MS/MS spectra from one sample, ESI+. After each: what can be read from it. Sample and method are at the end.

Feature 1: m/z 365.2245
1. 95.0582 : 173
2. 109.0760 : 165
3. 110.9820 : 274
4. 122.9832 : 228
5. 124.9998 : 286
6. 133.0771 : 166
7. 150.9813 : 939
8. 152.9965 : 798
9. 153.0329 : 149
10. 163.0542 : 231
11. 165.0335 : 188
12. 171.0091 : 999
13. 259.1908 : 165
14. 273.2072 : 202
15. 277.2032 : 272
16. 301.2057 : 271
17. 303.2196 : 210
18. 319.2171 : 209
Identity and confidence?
Mass differences fit CH2O2 to 319.2171. Low-mass fragments fit 109.0760 C6H9N2+. No formula scored well. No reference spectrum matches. tR 5.6 min.

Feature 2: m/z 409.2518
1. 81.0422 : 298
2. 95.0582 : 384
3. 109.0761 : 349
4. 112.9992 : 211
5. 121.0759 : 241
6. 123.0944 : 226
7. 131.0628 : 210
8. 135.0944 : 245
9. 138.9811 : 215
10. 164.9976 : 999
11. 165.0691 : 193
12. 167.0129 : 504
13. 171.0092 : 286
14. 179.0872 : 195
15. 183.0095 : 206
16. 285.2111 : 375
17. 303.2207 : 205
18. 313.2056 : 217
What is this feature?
Low-mass fragments fit 121.0759 C7H9N2+, 109.0761 C6H9N2+. No formula scored well. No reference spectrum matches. tR 5.7 min.

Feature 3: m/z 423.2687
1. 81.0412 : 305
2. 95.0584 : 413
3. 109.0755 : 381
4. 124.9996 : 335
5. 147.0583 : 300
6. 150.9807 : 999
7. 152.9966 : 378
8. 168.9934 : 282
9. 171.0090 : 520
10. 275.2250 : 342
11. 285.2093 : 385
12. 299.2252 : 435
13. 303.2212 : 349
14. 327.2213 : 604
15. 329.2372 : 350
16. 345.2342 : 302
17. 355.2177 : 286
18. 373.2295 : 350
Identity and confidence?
Low-mass fragments fit 109.0755 C6H9N2+. No formula scored well. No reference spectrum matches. tR 5.8 min.

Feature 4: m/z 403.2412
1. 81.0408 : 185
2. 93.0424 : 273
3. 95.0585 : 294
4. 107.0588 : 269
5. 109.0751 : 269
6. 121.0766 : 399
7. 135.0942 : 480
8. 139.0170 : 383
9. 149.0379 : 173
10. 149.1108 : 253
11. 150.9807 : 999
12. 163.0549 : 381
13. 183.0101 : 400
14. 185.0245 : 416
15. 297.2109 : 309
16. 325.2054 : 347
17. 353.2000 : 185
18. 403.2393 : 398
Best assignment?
No formula scored well. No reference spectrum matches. tR 5.8 min.

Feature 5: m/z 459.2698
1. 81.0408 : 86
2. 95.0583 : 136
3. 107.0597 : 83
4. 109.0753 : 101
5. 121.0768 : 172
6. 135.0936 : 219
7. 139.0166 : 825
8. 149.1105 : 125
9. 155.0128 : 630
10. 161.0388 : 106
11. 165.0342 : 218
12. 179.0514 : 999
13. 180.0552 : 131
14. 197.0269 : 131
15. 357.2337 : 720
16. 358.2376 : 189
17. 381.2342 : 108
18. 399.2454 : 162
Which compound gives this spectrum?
Low-mass fragments fit 109.0753 C6H9N2+, 107.0597 C6H7N2+. No formula scored well. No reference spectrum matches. tR 5.9 min.

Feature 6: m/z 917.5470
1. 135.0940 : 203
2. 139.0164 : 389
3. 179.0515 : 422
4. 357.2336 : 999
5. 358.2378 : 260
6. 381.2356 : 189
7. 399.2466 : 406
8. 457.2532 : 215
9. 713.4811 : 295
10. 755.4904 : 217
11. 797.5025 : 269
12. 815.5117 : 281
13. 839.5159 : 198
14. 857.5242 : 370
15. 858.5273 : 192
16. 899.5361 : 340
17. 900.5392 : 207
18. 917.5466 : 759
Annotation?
Mass differences fit H2O to 899.5361, C2H4O2 to 857.5242, C6H10O5 to 755.4904. No formula scored well. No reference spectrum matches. tR 5.9 min.

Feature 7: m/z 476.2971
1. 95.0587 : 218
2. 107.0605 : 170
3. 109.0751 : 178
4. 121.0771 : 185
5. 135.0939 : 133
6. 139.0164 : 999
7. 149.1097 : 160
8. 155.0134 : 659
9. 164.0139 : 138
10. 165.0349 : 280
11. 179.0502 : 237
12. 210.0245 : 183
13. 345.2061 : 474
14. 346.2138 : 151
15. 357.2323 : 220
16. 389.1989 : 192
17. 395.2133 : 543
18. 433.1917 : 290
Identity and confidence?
Low-mass fragments fit 107.0605 C6H7N2+. No formula scored well. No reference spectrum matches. tR 5.9 min.

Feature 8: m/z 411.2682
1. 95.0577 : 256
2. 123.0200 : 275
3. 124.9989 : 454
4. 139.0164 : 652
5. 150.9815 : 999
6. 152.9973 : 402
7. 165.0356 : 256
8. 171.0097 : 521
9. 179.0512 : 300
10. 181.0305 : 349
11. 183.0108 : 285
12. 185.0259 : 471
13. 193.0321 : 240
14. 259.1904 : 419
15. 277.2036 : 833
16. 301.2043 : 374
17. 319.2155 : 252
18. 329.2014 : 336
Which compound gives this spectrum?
No formula scored well. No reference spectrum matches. tR 6.0 min.

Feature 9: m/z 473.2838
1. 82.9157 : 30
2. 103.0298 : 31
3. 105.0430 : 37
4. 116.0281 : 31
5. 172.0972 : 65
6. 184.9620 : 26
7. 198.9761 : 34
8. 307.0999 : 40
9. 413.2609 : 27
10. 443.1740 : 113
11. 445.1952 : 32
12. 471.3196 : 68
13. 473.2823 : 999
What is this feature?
Mass differences fit C2H4O2 to 413.2609. Low-mass fragments fit 172.0972 C8H14NO3+. No formula scored well. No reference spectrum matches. tR 6.6 min.

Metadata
Study organism: Several mushrooms species
MS platform: impact HD
Setting: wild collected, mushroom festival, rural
Extract: methanol
Material: mushroom fruiting body tissue
Title: Mount Pisgah Mushrooms 2019 Samples
Accession: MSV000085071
